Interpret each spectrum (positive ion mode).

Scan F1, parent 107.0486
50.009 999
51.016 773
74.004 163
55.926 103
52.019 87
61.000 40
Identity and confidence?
Best ion formula, uncertain: C7H7O+. This scan alone may not settle the call. Much of the strong signal is not assigned to this ion. It comes off at 1.0 min.

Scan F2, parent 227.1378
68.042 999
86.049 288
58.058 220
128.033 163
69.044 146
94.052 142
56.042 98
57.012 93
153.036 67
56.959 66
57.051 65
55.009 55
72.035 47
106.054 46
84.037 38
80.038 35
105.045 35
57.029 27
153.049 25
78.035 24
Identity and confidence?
Best ion formula, uncertain: C11H19N2O3+. Much of the strong signal is not assigned to this ion. It comes off at 1.0 min.

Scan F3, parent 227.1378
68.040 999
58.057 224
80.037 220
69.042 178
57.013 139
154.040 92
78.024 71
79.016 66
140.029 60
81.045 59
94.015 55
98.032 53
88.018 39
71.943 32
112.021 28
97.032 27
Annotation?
Best ion formula, uncertain: C11H19N2O3+. Much of the strong signal is not assigned to this ion. It comes off at 1.0 min.

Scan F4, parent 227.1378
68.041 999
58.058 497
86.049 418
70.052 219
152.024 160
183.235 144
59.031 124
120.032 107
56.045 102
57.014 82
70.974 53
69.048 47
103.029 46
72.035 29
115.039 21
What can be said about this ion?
Best ion formula, uncertain: C11H19N2O3+. This scan alone may not settle the call. Much of the strong signal is not assigned to this ion. It comes off at 1.0 min.

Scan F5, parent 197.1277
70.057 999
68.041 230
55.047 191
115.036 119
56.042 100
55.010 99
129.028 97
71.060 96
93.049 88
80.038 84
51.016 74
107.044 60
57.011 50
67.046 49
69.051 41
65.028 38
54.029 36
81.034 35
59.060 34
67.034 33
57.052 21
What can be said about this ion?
Best ion formula, uncertain: C10H17N2O2+. This scan alone may not settle the call. Much of the strong signal is not assigned to this ion. It comes off at 1.0 min.

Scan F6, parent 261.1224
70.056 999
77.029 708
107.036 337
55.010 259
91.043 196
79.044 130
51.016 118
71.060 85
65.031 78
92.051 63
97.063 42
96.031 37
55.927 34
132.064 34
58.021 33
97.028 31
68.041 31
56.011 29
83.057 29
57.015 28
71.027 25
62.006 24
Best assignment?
Best ion formula, uncertain: C14H17N2O3+. This scan alone may not settle the call. Much of the strong signal is not assigned to this ion. It comes off at 1.0 min.

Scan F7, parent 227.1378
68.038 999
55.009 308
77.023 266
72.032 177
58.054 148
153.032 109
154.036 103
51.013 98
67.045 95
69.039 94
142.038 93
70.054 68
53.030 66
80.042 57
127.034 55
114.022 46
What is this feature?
Best ion formula, uncertain: C11H19N2O3+. This scan alone may not settle the call. Much of the strong signal is not assigned to this ion. It comes off at 1.0 min.

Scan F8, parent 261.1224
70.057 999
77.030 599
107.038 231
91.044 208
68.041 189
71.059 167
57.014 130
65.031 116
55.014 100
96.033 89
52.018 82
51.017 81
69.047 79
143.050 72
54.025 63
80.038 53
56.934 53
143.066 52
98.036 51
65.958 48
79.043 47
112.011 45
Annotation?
Best ion formula, uncertain: C14H17N2O3+. This scan alone may not settle the call. Much of the strong signal is not assigned to this ion. It comes off at 1.0 min.

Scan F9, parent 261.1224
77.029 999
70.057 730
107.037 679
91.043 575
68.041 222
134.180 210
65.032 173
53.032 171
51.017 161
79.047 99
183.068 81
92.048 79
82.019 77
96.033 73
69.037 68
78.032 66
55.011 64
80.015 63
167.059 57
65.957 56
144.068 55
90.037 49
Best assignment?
Best ion formula, uncertain: C14H17N2O3+. This scan alone may not settle the call. Much of the strong signal is not assigned to this ion. It comes off at 1.0 min.

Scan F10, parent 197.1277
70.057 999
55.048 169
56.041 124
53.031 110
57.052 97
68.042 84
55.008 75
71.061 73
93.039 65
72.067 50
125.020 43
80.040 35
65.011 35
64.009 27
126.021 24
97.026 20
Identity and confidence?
Best ion formula, uncertain: C10H17N2O2+. This scan alone may not settle the call. Much of the strong signal is not assigned to this ion. It comes off at 1.0 min.

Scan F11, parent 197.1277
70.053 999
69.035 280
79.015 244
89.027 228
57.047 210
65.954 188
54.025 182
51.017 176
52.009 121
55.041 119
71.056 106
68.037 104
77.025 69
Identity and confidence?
Best ion formula, uncertain: C10H17N2O2+. This scan alone may not settle the call. It comes off at 1.0 min.

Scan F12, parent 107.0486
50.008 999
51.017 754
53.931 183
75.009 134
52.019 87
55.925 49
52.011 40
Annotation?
Best ion formula, uncertain: C7H7O+. This scan alone may not settle the call. Much of the strong signal is not assigned to this ion. It comes off at 1.0 min.

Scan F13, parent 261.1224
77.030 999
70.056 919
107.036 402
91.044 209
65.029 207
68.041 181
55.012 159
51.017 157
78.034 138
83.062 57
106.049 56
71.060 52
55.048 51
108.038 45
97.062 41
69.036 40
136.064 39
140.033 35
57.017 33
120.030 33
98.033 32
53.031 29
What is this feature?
Ion formula C14H17N2O3+; adduct and structure open. This scan alone may not settle the call. Much of the strong signal is not assigned to this ion. It comes off at 0.9 min.

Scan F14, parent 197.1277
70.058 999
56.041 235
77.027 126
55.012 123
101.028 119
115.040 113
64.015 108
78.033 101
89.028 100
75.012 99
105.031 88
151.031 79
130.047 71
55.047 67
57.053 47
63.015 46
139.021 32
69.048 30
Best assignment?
Best ion formula, uncertain: C10H17N2O2+. This scan alone may not settle the call. Much of the strong signal is not assigned to this ion. It comes off at 1.0 min.

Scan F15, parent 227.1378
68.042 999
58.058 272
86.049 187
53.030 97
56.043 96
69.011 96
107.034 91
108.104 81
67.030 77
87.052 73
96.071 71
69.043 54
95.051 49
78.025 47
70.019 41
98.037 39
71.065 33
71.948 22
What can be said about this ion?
Best ion formula, uncertain: C11H19N2O3+. Much of the strong signal is not assigned to this ion. It comes off at 1.0 min.

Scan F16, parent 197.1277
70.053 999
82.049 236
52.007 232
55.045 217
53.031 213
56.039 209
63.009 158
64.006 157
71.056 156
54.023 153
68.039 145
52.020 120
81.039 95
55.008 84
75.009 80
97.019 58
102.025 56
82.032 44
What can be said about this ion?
Best ion formula, uncertain: C10H17N2O2+. Class: Carboxylic acids and derivatives. This scan alone may not settle the call. It comes off at 1.0 min.
Candidates for C10H16N2O2 [M+H]+, with the chance of each: 2-(pyrrolidine-1-carbonyl)pyrrolidine-1-carbaldehyde, O=CN1CCCC1C(=O)N1CCCC1: 0.13; other: 0.87

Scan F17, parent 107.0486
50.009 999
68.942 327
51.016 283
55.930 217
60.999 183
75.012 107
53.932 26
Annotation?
Best ion formula, uncertain: C7H7O+. This scan alone may not settle the call. Much of the strong signal is not assigned to this ion. It comes off at 1.0 min.

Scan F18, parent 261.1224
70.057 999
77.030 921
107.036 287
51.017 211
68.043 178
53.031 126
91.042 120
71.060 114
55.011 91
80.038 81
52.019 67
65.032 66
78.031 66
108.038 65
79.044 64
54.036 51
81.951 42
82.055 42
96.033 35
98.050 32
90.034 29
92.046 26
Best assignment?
Ion formula C14H17N2O3+; adduct and structure open. This scan alone may not settle the call. Much of the strong signal is not assigned to this ion. It comes off at 0.9 min.

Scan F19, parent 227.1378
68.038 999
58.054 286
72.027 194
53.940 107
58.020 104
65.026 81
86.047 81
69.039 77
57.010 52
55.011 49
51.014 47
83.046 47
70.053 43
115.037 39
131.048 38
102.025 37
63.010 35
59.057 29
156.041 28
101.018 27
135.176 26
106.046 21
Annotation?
Best ion formula, uncertain: C11H19N2O3+. It comes off at 1.0 min.
Candidates for C11H18N2O3 [M+H]+, with the chance of each: Amobarbital, CCC1(CCC(C)C)C(=O)N=C(O)NC1=O: 0.15; other: 0.85

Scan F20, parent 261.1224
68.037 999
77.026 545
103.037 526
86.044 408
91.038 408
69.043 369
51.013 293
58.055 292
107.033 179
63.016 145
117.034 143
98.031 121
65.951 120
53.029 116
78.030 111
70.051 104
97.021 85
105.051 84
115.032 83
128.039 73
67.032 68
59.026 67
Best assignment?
[M+H]+ of C14H16N2O3; probably cyclo(tyrosyl-prolyl), O=C1NC(Cc2ccc(O)cc2)C(=O)N2CCCC12 or a near isomer. Class: Carboxylic acids and derivatives. This scan alone may not settle the call. It comes off at 1.0 min.
Candidates for C14H16N2O3 [M+H]+, with the chance of each: cyclo(tyrosyl-prolyl), O=C1NC(Cc2ccc(O)cc2)C(=O)N2CCCC12: 0.86; other: 0.14

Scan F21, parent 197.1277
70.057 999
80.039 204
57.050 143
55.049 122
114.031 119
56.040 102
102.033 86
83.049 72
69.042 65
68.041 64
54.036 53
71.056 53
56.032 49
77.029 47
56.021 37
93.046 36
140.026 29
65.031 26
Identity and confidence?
Best ion formula, uncertain: C10H17N2O2+. This scan alone may not settle the call. Much of the strong signal is not assigned to this ion. It comes off at 1.0 min.

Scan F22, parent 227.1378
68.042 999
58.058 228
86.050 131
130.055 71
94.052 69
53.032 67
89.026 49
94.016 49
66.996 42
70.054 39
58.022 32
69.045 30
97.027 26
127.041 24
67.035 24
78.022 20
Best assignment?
Best ion formula, uncertain: C11H19N2O3+. Much of the strong signal is not assigned to this ion. It comes off at 1.0 min.

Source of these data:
Organism: Antarctic bacteria
Mass spectrometer: Agilent QTOF
Medium: M1
Study: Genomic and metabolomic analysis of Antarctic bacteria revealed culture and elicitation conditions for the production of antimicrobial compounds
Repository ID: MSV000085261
